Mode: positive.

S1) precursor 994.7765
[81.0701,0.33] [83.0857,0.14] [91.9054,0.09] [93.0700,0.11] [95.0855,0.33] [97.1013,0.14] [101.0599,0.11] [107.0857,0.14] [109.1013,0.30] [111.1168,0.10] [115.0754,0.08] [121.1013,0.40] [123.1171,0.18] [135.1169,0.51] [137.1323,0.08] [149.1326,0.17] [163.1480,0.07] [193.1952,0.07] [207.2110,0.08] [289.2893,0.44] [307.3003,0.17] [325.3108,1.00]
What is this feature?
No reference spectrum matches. No formula scored well. Small ions: 135.1169 C10H15+, 95.0855 C7H11+, 81.0701 C6H9+. RT 9.8 min.

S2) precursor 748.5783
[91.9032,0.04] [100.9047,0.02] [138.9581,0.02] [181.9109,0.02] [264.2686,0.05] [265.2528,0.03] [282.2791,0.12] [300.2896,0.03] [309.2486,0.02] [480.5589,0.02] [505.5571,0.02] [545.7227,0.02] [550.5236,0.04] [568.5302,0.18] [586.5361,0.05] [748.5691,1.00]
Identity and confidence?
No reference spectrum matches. Candidate ion formulas, none certain: C41H84NO6P2+ (74% of fragment height). RT 9.8 min.

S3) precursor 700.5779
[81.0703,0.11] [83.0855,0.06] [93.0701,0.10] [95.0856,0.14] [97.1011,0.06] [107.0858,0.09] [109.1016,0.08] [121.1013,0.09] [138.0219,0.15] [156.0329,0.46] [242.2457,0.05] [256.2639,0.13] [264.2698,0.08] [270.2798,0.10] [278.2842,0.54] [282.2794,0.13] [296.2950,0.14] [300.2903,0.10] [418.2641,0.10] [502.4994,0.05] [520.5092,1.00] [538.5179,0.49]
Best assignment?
Fragment formulas: 538.5179 C34H68NO3+, 520.5092 C34H66NO2+, 296.2950 C19H38NO+, 278.2842 C19H36N+, 256.2639 C16H34NO+, 95.0856 C7H11+. Tentatively the lipid HexCer 34:1;O2 (C40H77NO8, [M+H]+). Estimated probability 0.52. RT 9.8 min.

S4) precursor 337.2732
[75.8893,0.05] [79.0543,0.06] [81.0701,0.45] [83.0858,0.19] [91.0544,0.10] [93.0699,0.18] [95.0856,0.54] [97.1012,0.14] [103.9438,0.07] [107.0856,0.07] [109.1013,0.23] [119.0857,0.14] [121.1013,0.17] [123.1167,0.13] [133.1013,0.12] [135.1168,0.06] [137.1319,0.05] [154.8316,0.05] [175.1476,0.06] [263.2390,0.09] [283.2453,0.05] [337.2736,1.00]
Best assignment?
Assigned ions: 95.0856 C7H11+, 81.0701 C6H9+. Ion C21H37O3+, likely [M+H-H2O]+ of C21H38O4; structure open. Estimated probability 0.86. RT 9.8 min.

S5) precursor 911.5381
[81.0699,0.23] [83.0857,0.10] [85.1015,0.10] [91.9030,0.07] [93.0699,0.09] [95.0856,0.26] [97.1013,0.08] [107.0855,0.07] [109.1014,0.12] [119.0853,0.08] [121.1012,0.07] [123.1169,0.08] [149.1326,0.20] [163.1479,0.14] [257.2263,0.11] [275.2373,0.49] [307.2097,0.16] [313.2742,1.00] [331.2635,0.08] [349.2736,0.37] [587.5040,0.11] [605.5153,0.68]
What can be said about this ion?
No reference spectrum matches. No formula scored well. Small ions: 149.1326 C11H17+, 95.0856 C7H11+, 81.0699 C6H9+. RT 9.9 min.

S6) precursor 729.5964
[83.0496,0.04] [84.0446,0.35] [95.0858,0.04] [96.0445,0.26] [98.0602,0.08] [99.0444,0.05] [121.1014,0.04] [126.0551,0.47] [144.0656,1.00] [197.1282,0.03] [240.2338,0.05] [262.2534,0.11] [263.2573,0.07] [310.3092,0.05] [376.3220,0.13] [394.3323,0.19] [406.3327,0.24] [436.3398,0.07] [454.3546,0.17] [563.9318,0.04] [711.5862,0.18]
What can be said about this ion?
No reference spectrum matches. Candidate ion formulas, none certain: C41H81N2O8+ (84% of fragment height); C48H77N2O3+ (87% of fragment height). Top candidate: [M+H]+ of C41H80N2O8. Neutral losses: H2O to 711.5862. Small ions: 144.0656 C6H10NO3+, 126.0551 C6H8NO2+, 84.0446 C4H6NO+. Often a marker: 84.0446 (glutamate or glutamine fragment); isomers are possible. RT 9.9 min.

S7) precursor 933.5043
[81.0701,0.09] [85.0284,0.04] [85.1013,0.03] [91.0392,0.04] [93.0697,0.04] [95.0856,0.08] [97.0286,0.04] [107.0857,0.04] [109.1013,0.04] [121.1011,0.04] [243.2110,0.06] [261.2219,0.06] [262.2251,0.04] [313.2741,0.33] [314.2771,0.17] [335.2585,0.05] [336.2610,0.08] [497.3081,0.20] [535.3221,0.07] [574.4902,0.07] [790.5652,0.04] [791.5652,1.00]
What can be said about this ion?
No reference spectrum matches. No formula scored well. Small ions: 95.0856 C7H11+, 81.0701 C6H9+. RT 9.9 min.

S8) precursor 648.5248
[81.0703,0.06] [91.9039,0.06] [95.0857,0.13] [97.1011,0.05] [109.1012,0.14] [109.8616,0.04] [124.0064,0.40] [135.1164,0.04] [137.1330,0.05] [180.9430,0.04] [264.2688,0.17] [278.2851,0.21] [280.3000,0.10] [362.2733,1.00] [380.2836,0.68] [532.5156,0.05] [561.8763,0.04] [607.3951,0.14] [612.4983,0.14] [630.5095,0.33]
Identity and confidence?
Tentatively CCCCCCCCCCCCCCCCC(O)C(=O)NC(CS(=O)(=O)O)C(O)CCCCCCCCCCCCCCC or a related isomer (C36H73NO6S, [M+H]+). Class: Fatty Acyls. A better scan would help confirm this. Estimated probability 0.51. RT 9.9 min.
Structure candidates for C36H73NO6S [M+H]+, most likely first: 31% CCCCCCCCCCCCCCCCC(O)C(=O)NC(CS(=O)(=O)O)C(O)CCCCCCCCCCCCCCC; 69% something else

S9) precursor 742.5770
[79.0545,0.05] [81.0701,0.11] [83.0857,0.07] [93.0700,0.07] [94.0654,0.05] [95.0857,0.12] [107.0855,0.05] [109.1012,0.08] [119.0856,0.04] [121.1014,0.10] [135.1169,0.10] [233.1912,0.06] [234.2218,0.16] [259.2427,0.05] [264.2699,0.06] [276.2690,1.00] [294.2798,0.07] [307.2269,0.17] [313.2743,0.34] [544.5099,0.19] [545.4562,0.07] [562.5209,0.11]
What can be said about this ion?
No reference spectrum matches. Candidate ion formulas, none certain: C42H81NO7P+ (100% of fragment height); C49H76NO4+ (100% of fragment height). Top candidate: [M+H]+ of C42H80NO7P. If C42H81NO7P+: peaks explained: 313.2743 C19H37O3+, 276.2690 C19H34N+. RT 10.1 min.

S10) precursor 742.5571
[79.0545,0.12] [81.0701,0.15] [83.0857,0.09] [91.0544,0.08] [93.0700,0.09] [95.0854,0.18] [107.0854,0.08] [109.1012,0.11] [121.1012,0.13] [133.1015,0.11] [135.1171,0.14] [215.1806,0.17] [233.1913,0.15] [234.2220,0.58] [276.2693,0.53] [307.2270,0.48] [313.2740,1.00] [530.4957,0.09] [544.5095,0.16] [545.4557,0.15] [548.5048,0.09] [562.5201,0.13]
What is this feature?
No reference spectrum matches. No formula scored well. Small ions: 135.1171 C10H15+, 95.0854 C7H11+, 81.0701 C6H9+. RT 10.1 min.

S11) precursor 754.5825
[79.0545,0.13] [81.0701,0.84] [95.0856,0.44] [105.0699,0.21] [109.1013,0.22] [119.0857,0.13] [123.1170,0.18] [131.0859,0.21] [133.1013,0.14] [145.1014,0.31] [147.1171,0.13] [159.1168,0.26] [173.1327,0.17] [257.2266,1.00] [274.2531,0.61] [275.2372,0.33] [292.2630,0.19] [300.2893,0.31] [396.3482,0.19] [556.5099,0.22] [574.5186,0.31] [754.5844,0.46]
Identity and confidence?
Assigned ions: 274.2531 C19H32N+, 257.2266 C19H29+, 81.0701 C6H9+. Probably HexCer 37:3;O3, C43H79NO9, as [M+H]+. Estimated probability 0.79. RT 10.1 min.

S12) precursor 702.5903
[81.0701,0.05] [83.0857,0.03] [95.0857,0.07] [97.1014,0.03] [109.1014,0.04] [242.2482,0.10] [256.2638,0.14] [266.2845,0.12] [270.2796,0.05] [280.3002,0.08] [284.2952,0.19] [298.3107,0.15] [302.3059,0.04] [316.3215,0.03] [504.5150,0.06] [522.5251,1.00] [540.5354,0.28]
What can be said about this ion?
Fragment formulas: 540.5354 C34H70NO3+, 522.5251 C34H68NO2+, 298.3107 C19H40NO+, 284.2952 C18H38NO+. Tentatively the lipid HexCer 34:0;O2 (C40H79NO8, [M+H]+). Estimated probability 0.62. RT 10.2 min.

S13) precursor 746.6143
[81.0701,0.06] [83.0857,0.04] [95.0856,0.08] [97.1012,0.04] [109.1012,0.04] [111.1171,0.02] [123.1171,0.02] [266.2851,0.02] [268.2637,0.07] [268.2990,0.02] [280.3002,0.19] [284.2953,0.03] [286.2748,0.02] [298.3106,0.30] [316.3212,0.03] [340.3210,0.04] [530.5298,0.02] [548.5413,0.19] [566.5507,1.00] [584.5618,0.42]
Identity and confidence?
Fragments: 584.5618 C36H74NO4+, 566.5507 C36H72NO3+, 548.5413 C36H70NO2+, 298.3106 C19H40NO+, 280.3002 C19H38N+, 95.0856 C7H11+. Probably HexCer 36:0;O3, C42H83NO9, as [M+H]+. Estimated probability 0.88. RT 10.3 min.

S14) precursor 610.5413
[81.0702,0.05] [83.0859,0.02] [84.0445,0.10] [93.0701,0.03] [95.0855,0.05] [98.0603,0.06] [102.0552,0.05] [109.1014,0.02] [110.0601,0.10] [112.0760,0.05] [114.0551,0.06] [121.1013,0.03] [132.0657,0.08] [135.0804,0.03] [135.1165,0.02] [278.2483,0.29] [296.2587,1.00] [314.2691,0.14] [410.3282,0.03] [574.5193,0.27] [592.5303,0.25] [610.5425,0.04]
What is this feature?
Main product ions: 296.2587 C18H34NO2+, 278.2483 C18H32NO+. Ion C37H72NO5+, likely [M+H]+ of C37H71NO5; structure open. Estimated probability 0.82. RT 10.3 min.

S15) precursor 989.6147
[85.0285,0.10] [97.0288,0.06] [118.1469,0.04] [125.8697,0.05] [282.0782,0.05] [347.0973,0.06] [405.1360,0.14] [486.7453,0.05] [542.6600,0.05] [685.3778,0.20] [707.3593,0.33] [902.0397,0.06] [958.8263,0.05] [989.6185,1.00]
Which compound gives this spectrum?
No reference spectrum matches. No formula scored well. Small ions: 97.0288 C5H5O2+, 85.0285 C4H5O2+. RT 10.3 min.

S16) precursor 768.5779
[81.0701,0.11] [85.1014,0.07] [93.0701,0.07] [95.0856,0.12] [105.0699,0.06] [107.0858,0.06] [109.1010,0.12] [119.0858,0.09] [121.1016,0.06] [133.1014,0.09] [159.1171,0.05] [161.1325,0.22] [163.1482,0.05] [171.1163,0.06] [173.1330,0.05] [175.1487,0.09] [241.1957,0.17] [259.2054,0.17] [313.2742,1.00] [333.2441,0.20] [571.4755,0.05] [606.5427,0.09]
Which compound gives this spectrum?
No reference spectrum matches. No formula scored well. Small ions: 161.1325 C12H17+, 109.1010 C8H13+, 95.0856 C7H11+. RT 10.3 min.

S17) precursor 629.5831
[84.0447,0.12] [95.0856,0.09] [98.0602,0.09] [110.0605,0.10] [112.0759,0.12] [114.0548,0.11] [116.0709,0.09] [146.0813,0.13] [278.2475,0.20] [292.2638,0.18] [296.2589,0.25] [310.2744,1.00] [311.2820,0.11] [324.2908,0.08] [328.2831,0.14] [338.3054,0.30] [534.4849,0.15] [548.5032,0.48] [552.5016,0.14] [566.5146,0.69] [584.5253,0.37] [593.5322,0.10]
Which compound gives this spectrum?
Fragments: 566.5146 C35H68NO4+, 548.5032 C35H66NO3+, 310.2744 C19H36NO2+. Tentative composition C37H77N2O5+. Estimated probability 0.54. RT 10.3 min.

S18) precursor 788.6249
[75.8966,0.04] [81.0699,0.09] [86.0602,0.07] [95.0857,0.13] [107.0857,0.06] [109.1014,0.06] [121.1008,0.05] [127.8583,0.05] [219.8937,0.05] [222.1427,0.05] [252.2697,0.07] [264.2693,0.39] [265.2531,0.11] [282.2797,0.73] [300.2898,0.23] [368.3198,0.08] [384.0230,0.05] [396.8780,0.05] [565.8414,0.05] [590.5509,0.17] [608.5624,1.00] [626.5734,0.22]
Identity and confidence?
Fragments: 608.5624 C38H74NO4+, 282.2797 C18H36NO+. Tentatively the lipid HexCer 38:1;O4 (C44H85NO10, [M+H]+). Estimated probability 0.53. RT 10.3 min.

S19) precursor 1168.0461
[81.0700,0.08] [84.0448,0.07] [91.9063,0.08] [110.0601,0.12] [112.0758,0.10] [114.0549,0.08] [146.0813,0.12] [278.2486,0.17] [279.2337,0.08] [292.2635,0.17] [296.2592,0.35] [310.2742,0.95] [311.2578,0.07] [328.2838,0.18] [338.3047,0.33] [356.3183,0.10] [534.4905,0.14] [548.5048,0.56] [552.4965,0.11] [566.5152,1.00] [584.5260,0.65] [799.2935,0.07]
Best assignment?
Composition C70H139N2O10+; not identified further. Another ion of the same compound would help confirm this. Much of the strong signal is not assigned to this ion. RT 10.4 min.

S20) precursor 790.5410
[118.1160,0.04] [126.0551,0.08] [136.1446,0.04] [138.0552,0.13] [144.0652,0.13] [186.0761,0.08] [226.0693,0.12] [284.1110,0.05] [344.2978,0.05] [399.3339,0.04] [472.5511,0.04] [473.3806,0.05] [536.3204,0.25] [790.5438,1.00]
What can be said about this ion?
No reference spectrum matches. No formula scored well. Small ions: 144.0652 C6H10NO3+, 138.0552 C7H8NO2+, 126.0551 C6H8NO2+. RT 10.4 min.

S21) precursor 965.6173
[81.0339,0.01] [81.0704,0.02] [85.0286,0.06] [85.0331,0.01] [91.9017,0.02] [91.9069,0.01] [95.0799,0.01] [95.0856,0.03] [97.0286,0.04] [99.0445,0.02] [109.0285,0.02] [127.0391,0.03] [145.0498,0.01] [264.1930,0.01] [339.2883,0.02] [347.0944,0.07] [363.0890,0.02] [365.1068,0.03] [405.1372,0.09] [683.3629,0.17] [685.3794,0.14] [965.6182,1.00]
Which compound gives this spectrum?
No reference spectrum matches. No formula scored well. Small ions: 97.0286 C5H5O2+, 95.0856 C7H11+, 85.0286 C4H5O2+. RT 10.4 min.

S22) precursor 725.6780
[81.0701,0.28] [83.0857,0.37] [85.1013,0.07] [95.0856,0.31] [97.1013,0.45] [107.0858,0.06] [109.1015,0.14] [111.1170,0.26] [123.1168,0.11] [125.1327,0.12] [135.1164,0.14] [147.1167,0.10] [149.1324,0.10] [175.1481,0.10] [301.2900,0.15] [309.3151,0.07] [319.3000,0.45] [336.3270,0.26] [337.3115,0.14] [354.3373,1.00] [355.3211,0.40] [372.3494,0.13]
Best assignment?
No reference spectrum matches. Candidate ion formulas, none certain: C44H89N2O5+ (100% of fragment height). Small ions: 97.1013 C7H13+, 95.0856 C7H11+, 83.0857 C6H11+. RT 10.5 min.

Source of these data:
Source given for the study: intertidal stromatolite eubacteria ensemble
Acquired on: Q Exactive
Preparation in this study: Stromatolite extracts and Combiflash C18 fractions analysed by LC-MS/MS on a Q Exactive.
Setting: intertidal pool
Data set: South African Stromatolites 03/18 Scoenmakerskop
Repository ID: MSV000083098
